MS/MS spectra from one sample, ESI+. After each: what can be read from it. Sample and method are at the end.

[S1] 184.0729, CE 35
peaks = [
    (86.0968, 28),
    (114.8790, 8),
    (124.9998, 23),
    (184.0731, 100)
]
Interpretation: Best ion formula, uncertain: C5H15NO4P+. Likely class: Organic phosphoric acids and derivatives. tR 822 s.
Fragment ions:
  m/z 86.0968 C5H12N+
  m/z 124.9998 C2H6O4P+
  m/z 184.0731 precursor

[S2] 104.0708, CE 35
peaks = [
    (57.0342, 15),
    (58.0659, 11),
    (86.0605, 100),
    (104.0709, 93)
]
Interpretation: [M+H]+ of C4H9NO2; best candidate, uncertain: 3-aminoisobutanoic acid, CC(CN)C(=O)O. tR 815 s.
Fragment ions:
  m/z 57.0342 C3H5O+
  m/z 58.0659 C3H8N+
  m/z 86.0605 C4H8NO+
  m/z 104.0709 precursor
Possible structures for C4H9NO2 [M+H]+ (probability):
  3-aminoisobutanoic acid, CC(CN)C(=O)O: 0.62
  none of these: 0.38

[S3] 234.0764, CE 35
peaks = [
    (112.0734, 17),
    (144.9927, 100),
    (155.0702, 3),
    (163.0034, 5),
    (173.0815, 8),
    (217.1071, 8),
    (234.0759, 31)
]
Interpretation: [M+Na]+ of C7H17NO4S; best candidate, uncertain: C[N+](C)(CCO)CCCS(=O)(=O)[O-]. Likely class: Organic sulfonic acids and derivatives. tR 819 s.
Fragment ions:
  m/z 112.0734 C4H11NNaO+
  m/z 144.9927 C3H6NaO3S+
  m/z 163.0034 C3H8NaO4S+
  m/z 234.0759 precursor
Possible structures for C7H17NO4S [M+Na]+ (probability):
  C[N+](C)(CCO)CCCS(=O)(=O)[O-]: 0.59
  none of these: 0.41

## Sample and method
Organism: Mus musculus
Acquired on: Thermo Q Exactive Orbitrap
Preparation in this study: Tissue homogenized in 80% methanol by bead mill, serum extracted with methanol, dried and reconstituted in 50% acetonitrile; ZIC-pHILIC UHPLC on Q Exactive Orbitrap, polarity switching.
Run details: treatment: 13C-glucose infusion of dam for 3 hours; genotype: Akita diabetic dam; time: embryonic day 12; material: fetal heart; health: diabetic pregnancy (hyperglycemic)
Data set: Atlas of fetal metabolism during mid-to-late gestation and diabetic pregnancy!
